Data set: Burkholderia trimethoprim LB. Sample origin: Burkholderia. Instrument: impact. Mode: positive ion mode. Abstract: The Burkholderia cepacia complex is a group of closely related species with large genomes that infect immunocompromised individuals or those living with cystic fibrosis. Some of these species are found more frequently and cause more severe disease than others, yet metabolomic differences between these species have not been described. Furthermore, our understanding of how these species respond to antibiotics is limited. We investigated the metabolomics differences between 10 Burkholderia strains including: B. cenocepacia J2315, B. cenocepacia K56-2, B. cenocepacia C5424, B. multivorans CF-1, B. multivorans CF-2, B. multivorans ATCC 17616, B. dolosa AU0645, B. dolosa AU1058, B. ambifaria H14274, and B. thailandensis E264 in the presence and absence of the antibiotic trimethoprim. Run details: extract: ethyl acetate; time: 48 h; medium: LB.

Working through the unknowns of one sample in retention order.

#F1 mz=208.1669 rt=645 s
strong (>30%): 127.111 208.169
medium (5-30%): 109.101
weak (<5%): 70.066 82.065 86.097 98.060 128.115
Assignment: Ion C13H22NO+, likely [M+H]+ of C13H21NO; structure open. Estimated probability 0.84.

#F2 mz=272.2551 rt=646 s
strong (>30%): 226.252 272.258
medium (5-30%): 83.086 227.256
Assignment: Tentatively 2-aminohexadecanoic acid, CCCCCCCCCCCCCCC(N)C(=O)O or a related isomer (C16H33NO2, [M+H]+). Likely class: Carboxylic acids and derivatives. Estimated probability 0.53.
Possible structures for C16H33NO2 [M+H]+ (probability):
- 2-aminohexadecanoic acid, CCCCCCCCCCCCCCC(N)C(=O)O 0.53
- something else 0.47

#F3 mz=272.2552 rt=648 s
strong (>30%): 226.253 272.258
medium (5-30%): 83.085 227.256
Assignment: Tentatively 2-aminohexadecanoic acid, CCCCCCCCCCCCCCC(N)C(=O)O or a related isomer (C16H33NO2, [M+H]+). Estimated probability 0.53.
Possible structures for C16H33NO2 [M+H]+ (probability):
- 2-aminohexadecanoic acid, CCCCCCCCCCCCCCC(N)C(=O)O 0.53
- something else 0.47

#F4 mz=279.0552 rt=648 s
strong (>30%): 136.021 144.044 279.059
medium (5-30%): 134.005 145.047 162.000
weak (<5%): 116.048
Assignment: Ion formula probably C16H11N2OS+. Estimated probability 0.63.

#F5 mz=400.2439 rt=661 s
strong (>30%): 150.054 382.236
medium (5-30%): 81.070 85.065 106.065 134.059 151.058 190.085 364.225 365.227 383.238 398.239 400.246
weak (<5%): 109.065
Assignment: Assigned ions: 382.236 C24H32NO3+, 364.225 C24H30NO2+, 150.054 C8H8NO2+. Ion C24H34NO4+, likely [M+H]+ of C24H33NO4; structure open. Estimated probability 0.88.
Possible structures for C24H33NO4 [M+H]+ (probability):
- CC(=CCCC(C)=CCc1cc(C(=O)O)ccc1N)CCC=C(C)CCC(=O)O (in silico) 0.17
- something else 0.83

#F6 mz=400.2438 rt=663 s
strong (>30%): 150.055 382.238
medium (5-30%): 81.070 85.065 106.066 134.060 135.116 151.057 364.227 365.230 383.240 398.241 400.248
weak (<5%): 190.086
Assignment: Ion C24H34NO4+, likely [M+H]+ of C24H33NO4; structure open. Estimated probability 0.88.
Possible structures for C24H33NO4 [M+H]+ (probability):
- CC(=CCCC(C)=CCc1cc(C(=O)O)ccc1N)CCC=C(C)CCC(=O)O (in silico) 0.17
- something else 0.83

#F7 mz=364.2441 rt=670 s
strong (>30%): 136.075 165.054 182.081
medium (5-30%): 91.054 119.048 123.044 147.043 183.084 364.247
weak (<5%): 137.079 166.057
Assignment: Likely N-Dodecanoyl-Tyrosine, CCCCCCCCCCCC(=O)NC(Cc1ccc(O)cc1)C(=O)O or a close isomer (C21H33NO4, [M+H]+). Estimated probability 0.84.
Possible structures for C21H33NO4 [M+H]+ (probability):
- N-Dodecanoyl-Tyrosine, CCCCCCCCCCCC(=O)NC(Cc1ccc(O)cc1)C(=O)O 0.84
- something else 0.16

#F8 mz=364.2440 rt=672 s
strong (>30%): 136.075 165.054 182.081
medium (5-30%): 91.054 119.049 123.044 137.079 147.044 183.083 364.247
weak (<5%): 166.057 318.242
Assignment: Peaks explained: 182.081 C9H12NO3+, 165.054 C9H9O3+, 147.044 C9H7O2+, 136.075 C8H10NO+, 123.044 C7H7O2+, 119.049 C8H7O+. Likely N-Dodecanoyl-Tyrosine, CCCCCCCCCCCC(=O)NC(Cc1ccc(O)cc1)C(=O)O or a close isomer (C21H33NO4, [M+H]+). Estimated probability 0.84.
Possible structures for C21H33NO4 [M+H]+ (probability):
- N-Dodecanoyl-Tyrosine, CCCCCCCCCCCC(=O)NC(Cc1ccc(O)cc1)C(=O)O 0.84
- something else 0.16

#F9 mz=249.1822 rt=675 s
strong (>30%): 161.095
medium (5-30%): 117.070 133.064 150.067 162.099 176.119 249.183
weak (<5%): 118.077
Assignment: Ion C16H25O2+, likely [M+H]+ of C16H24O2; structure open. Estimated probability 0.89.

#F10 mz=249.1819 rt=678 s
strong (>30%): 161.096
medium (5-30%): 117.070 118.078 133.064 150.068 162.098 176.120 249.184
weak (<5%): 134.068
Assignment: Fragment formulas: 161.096 C11H13O+, 133.064 C9H9O+. Ion C16H25O2+, likely [M+H]+ of C16H24O2; structure open. Estimated probability 0.89.

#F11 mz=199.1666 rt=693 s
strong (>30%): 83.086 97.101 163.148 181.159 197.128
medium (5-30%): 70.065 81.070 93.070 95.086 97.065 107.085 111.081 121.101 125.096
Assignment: Unassigned.

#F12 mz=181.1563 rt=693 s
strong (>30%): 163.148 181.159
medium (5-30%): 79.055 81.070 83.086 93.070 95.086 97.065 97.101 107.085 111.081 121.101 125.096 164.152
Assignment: Small ions: 107.085 C8H11+.

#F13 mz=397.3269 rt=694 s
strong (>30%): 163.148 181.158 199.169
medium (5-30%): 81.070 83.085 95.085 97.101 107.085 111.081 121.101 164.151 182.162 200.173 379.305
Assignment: Ion formula probably C24H45O4+. This ion alone may not settle the call. Estimated probability 0.79.

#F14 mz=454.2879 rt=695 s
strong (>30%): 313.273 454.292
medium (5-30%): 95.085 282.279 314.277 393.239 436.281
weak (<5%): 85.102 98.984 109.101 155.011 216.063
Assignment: Tentatively the lipid LPE 16:0 (C21H44NO7P, [M+H]+). Estimated probability 0.61.

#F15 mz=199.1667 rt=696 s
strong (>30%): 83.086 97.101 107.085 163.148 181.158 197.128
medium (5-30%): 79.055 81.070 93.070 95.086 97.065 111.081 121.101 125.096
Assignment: Peaks explained: 181.158 C12H21O+, 163.148 C12H19+, 97.101 C7H13+, 83.086 C6H11+. Ion C12H23O2+, likely [M+H]+ of C12H22O2; structure open. Estimated probability 0.83.

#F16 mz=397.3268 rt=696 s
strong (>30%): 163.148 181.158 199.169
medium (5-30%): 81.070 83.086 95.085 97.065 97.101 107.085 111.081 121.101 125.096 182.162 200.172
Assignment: Ion formula probably C24H45O4+. This ion alone may not settle the call. Estimated probability 0.85.

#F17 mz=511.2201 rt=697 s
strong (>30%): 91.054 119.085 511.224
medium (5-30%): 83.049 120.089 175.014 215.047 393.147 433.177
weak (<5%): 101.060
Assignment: Main product ions: 215.047 C9H12O4P+, 175.014 C6H8O4P+, 119.085 C9H11+, 91.054 C7H7+. Ion formula probably C29H36O6P+. Estimated probability 0.78.
Possible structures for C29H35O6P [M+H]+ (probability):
- CC(C)(c1ccccc1)c1ccc(OP2(=O)OCC(CO)(CO)CO2)c(C(C)(C)c2ccccc2)c1 (in silico) 0.10
- something else 0.90

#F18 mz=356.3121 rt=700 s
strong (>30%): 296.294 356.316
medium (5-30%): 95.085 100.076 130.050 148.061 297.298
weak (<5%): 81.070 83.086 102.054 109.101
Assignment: Fragments: 296.294 C19H38NO+, 130.050 C5H8NO3+, 100.076 C5H10NO+, 95.085 C7H11+. Ion C21H42NO3+, likely [M+H]+ of C21H41NO3; structure open. Estimated probability 0.89.

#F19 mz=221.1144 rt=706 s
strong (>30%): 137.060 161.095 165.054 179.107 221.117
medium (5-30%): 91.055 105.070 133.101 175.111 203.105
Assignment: Unassigned.

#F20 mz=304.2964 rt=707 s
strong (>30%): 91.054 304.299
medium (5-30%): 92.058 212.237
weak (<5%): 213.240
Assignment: Likely Benzododecinium, CCCCCCCCCCCC[N+](C)(C)Cc1ccccc1 or a close isomer (C21H38N, [M]+). Likely class: Benzene and substituted derivatives. A better scan would help confirm this. Estimated probability 0.79.
Possible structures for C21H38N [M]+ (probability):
- Benzododecinium, CCCCCCCCCCCC[N+](C)(C)Cc1ccccc1 0.79
- something else 0.21

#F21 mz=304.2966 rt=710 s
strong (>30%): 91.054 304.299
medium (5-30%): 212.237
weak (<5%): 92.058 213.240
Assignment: Likely Benzododecinium, CCCCCCCCCCCC[N+](C)(C)Cc1ccccc1 or a close isomer (C21H38N, [M]+). A better scan would help confirm this. Estimated probability 0.79.
Possible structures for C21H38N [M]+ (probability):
- Benzododecinium, CCCCCCCCCCCC[N+](C)(C)Cc1ccccc1 0.79
- something else 0.21

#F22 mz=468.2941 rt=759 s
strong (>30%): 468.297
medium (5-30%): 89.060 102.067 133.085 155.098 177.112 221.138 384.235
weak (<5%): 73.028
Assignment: Tentative formulas, best first: C25H42NO7+ 0.50. Under C25H42NO7+: fragment formulas: 384.235 C20H34NO6+, 73.028 C3H5O2+.

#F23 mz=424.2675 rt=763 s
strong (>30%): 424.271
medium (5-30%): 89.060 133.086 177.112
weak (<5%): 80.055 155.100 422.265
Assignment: Tentative formulas, best first: C23H38NO6+ 0.17. Small ions: 89.060 C4H9O2+. Commonly read as 89.060 (polyethylene glycol unit), though other structures fit.

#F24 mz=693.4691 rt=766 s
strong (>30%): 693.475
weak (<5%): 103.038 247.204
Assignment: Ion formula probably C34H70NaO12+. This ion alone may not settle the call. Estimated probability 0.68.

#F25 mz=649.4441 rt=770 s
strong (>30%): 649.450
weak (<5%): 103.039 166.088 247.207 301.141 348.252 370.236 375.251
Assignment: Ion formula probably C32H66NaO11+. This ion alone may not settle the call. Estimated probability 0.71.

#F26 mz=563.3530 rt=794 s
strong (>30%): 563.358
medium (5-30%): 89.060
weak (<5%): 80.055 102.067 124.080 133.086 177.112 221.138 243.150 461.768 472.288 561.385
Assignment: Losses from the precursor: C3H9NO2 to 472.288. Small ions: 89.060 C4H9O2+. Commonly read as 89.060 (polyethylene glycol unit), though other structures fit.

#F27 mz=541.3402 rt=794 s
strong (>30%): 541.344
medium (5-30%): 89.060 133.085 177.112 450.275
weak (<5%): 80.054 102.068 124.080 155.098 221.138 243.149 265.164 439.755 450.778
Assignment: Losses from the precursor: C3H9NO2 to 450.275. Small ions: 89.060 C4H9O2+. Commonly read as 89.060 (polyethylene glycol unit), though other structures fit.

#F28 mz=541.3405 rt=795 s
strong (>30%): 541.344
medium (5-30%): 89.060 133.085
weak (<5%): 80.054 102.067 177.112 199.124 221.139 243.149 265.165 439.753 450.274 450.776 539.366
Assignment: Losses from the precursor: C3H9NO2 to 450.274. Small ions: 89.060 C4H9O2+. Commonly read as 89.060 (polyethylene glycol unit), though other structures fit.

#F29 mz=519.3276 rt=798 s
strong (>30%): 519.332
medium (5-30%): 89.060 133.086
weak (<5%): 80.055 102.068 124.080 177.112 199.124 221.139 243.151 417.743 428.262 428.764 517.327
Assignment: Losses from the precursor: C3H9NO2 to 428.262. Small ions: 89.060 C4H9O2+. Commonly read as 89.060 (polyethylene glycol unit), though other structures fit.
